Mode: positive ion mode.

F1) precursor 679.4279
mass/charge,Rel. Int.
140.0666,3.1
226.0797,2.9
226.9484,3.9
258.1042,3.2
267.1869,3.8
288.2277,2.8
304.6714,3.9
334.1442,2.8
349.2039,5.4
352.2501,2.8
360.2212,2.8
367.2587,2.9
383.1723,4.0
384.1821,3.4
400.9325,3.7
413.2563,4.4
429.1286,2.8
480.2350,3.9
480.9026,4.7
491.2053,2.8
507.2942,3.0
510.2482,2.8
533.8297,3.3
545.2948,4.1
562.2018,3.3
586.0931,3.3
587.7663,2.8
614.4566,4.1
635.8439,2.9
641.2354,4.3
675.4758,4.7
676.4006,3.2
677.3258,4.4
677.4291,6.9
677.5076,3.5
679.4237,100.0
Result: The ion is C32H64NaO13+. This ion alone may not settle the call. Retention time: 4.2 min.

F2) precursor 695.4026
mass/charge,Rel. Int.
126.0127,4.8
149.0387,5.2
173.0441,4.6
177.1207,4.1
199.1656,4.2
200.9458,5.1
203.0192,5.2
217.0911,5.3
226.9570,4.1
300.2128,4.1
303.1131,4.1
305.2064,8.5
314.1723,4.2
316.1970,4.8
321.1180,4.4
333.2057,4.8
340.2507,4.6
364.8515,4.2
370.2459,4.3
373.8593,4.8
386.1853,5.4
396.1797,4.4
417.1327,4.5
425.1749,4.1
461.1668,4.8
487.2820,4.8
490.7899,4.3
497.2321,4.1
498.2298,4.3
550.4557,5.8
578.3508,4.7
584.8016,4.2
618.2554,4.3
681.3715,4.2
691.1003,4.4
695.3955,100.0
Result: Tentative composition C32H64KO13+. This ion alone may not settle the call. Retention time: 4.3 min.

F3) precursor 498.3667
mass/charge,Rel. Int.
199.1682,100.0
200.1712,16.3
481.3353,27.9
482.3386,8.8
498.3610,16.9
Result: Tentative composition C24H52NO9+. (p = 0.57). Retention time: 4.3 min.
Fragment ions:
  m/z 199.1682 C12H23O2+
  m/z 481.3353 C24H49O9+ loss of NH3
  m/z 498.3610 C24H52NO9+ (precursor)

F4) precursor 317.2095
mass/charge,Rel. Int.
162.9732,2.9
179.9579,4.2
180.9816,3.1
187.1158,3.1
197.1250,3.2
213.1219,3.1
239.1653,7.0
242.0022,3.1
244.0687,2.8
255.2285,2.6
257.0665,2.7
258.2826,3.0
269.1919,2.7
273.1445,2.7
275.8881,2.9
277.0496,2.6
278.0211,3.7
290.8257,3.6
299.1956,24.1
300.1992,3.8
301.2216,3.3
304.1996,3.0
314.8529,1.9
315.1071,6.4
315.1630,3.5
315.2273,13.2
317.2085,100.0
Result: Tentative composition C20H29O3+. This scan alone may not settle the call. Retention time: 4.7 min.

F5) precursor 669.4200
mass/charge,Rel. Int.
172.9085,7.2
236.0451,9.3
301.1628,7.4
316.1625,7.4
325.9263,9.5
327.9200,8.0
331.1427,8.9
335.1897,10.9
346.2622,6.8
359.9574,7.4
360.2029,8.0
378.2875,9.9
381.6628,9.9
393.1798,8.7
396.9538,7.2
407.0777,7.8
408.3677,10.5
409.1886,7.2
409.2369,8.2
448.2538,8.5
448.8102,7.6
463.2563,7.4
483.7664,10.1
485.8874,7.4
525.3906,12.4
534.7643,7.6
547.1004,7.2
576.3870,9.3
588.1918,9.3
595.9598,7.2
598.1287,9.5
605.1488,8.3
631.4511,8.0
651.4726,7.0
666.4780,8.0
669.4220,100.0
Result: Tentative composition C34H62NaO11+. This ion alone may not settle the call. Retention time: 5.3 min.

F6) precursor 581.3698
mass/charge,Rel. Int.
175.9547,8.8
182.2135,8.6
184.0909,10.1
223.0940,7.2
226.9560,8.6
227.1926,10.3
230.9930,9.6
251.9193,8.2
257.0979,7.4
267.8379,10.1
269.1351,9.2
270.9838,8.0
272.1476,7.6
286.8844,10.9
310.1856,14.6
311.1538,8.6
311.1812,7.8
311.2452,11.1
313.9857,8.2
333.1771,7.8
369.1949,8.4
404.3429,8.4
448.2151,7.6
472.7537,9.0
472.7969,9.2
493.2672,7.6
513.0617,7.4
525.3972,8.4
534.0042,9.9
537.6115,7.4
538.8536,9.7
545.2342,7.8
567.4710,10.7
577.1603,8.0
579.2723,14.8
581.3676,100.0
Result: Tentative composition C30H54NaO9+. This ion alone may not settle the call. Retention time: 5.4 min.

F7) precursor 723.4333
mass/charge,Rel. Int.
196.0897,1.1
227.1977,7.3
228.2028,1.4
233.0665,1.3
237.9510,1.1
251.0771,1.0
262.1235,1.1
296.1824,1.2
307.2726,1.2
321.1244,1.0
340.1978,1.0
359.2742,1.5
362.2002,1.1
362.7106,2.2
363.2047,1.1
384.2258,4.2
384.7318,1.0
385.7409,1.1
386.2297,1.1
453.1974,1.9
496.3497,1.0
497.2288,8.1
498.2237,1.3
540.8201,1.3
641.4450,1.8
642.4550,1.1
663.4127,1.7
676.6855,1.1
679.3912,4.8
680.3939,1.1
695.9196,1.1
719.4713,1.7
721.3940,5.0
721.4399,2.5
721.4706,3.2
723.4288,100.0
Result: Tentative composition C34H68KO13+. This ion alone may not settle the call. Retention time: 5.9 min.

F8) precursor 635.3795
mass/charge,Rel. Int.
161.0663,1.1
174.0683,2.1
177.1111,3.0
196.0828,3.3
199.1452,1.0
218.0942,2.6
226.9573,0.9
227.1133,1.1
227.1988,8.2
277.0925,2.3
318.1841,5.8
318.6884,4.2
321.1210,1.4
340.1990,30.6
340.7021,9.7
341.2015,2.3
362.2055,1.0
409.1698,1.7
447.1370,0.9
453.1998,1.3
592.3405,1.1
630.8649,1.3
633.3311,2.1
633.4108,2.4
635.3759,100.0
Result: [M+K]+ of C30H60O11; a weak lead is CCCCCCCCCCCC(=O)OCCOCCOCCOCCOCCOCCOCCOCCOCCO or something close to it. This ion alone may not settle the call. (p = 0.54). Retention time: 6.0 min.
Fragment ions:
  m/z 177.1111 C8H17O4+
  m/z 227.1988 C14H27O2+
  m/z 277.0925 C11H17O8+
  m/z 321.1210 C13H21O9+
  m/z 635.3759 C30H60KO11+ (precursor)

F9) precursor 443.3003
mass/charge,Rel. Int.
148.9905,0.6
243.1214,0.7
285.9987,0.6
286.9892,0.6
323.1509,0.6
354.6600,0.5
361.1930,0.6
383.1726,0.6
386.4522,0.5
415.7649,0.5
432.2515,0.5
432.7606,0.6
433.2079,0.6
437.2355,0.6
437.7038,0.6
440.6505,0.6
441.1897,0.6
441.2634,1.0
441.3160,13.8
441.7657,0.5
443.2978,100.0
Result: Tentative composition C22H44NaO7+. This ion alone may not settle the call. Retention time: 6.1 min.

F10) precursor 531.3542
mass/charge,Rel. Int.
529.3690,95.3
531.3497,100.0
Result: Tentative composition C26H52NaO9+. This ion alone may not settle the call. Retention time: 6.2 min.

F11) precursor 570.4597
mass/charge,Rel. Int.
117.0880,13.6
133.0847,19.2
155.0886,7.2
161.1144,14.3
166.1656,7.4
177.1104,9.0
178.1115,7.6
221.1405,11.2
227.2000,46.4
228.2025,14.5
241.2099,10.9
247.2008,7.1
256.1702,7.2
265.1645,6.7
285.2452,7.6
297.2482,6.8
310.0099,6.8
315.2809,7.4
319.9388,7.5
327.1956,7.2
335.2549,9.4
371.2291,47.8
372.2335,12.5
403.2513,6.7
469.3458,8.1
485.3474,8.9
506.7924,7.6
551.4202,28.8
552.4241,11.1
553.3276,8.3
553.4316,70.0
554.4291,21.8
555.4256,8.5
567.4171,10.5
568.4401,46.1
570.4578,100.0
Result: Tentative composition C29H64NO9+. This scan alone may not settle the call. Retention time: 6.2 min.

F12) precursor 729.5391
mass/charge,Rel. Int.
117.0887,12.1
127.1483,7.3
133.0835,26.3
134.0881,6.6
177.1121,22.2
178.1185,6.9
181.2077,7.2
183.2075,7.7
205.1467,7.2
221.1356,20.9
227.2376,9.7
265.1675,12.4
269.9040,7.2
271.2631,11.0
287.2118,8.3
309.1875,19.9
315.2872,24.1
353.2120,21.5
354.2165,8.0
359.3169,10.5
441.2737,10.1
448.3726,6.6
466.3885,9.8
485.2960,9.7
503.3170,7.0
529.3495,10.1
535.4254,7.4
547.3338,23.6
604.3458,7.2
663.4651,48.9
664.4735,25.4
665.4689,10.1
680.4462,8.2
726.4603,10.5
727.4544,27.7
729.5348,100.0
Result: Tentative composition C37H77O13+. (p = 0.57). Retention time: 6.4 min.
Fragment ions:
  m/z 127.1483 C9H19+
  m/z 177.1121 C8H17O4+
  m/z 221.1356 C10H21O5+
  m/z 227.2376 C15H31O+
  m/z 265.1675 C12H25O6+
  m/z 271.2631 C17H35O2+
  m/z 315.2872 C19H39O3+
  m/z 353.2120 C23H29O3+
  m/z 359.3169 C21H43O4+
  m/z 441.2737 C20H41O10+
  m/z 485.2960 C22H45O11+
  m/z 535.4254 C29H59O8+
  m/z 547.3338 C24H51O13+
  m/z 663.4651 C35H67O11+ loss of C2H10O2
  m/z 729.5348 C37H77O13+ (precursor)
Structure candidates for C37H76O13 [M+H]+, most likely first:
  CCCCCCCCCCCCCOCCOCCOCCOCCOCCOCCOCCOCCOCCOCCOCCOCCO (9%)
  CCCCCCCC(CCCCC)OCCOCCOCCOCCOCCOCCOCCOCCOCCOCCOCCOCCO (3%)
  CC(C)CCCCCCCCCCOCCOCCOCCOCCOCCOCCOCCOCCOCCOCCOCCOCCO (3%)
  CCCCCCC(CCCCC)COCCOCCOCCOCCOCCOCCOCCOCCOCCOCCOCCOCCO (3%)
  other (82%)

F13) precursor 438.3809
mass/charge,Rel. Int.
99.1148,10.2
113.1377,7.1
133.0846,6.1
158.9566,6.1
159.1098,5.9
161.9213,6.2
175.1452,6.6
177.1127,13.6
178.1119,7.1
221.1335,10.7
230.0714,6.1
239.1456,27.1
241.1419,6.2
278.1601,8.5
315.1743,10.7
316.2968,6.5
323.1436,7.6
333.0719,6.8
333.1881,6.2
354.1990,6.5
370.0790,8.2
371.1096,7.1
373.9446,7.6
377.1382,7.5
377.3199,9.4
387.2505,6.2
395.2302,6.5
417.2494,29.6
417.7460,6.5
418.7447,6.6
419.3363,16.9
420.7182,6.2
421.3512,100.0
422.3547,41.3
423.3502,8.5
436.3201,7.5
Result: Tentative composition C23H52NO6+. This scan alone may not settle the call. Retention time: 6.4 min.

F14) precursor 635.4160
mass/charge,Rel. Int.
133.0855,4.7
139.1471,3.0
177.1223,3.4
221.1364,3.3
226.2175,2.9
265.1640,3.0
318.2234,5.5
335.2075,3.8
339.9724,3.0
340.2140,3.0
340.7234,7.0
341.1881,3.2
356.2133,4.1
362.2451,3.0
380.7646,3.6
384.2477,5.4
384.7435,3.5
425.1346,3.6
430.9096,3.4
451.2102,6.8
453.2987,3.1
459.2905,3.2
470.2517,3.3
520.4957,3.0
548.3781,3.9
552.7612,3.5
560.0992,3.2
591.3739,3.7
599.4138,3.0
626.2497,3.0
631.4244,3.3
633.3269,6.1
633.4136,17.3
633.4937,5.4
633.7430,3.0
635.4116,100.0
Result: The ion is C31H64KO10+. This ion alone may not settle the call. Retention time: 6.5 min.

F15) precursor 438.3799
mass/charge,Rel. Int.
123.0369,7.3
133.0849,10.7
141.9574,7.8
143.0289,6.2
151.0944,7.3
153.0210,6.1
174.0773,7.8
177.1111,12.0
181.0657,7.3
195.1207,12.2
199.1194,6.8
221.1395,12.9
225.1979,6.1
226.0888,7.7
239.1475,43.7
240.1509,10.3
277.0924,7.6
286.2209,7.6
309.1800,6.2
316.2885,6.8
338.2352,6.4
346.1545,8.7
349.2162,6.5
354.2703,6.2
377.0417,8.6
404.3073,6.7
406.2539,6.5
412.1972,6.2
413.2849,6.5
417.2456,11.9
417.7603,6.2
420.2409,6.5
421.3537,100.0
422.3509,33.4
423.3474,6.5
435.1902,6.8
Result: The ion is C23H52NO6+. Likely class: Organooxygen compounds. This scan alone may not settle the call. (p = 0.96). Retention time: 6.6 min.
Fragment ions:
  m/z 195.1207 C8H19O5+
  m/z 239.1475 C10H23O6+
  m/z 421.3537 C23H49O6+ loss of NH3
  m/z 422.3509 C22H48NO6+ loss of CH4

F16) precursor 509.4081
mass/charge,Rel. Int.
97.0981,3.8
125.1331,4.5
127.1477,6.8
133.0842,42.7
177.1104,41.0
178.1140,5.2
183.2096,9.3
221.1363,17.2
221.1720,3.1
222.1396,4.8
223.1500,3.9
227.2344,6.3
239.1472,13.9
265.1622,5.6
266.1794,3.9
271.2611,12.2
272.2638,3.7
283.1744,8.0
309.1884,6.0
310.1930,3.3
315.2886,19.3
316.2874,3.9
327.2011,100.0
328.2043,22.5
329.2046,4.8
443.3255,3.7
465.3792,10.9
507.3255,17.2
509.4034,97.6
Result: Likely formula C27H56O8 ([M+H]+, ion C27H57O8+). (p = 0.81). Retention time: 6.6 min.
Fragment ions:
  m/z 125.1331 C9H17+
  m/z 127.1477 C9H19+
  m/z 183.2096 C13H27+
  m/z 227.2344 C15H31O+
  m/z 239.1472 C10H23O6+
  m/z 265.1622 C12H25O6+
  m/z 271.2611 C17H35O2+
  m/z 283.1744 C12H27O7+
  m/z 309.1884 C14H29O7+
  m/z 315.2886 C19H39O3+
  m/z 327.2011 C14H31O8+
  m/z 465.3792 C25H53O7+ loss of C2H4O
  m/z 509.4034 C27H57O8+ (precursor)
Structure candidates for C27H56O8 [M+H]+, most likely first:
  CCCCC(CCCC)(CCCC)OCCOCCOCCOCCOCCOCCOCCO (10%)
  CCCCCCCCCCCC(C)OCCOCCOCCOCCOCCOCCOCCO (in silico) (8%)
  CCCCCCCC(CCCCC)OCCOCCOCCOCCOCCOCCOCCO (6%)
  other (76%)

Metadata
Sample origin: Cyanobacteria
MS platform: maXis
Study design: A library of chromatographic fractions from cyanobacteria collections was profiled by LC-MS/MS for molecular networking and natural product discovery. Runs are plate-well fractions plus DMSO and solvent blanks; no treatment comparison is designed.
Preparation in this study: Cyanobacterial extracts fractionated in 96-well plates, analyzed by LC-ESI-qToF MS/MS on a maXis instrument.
This injection: method: LC-ESI-qToF MS/MS, maXis
Project: Cyanobacteria
Repository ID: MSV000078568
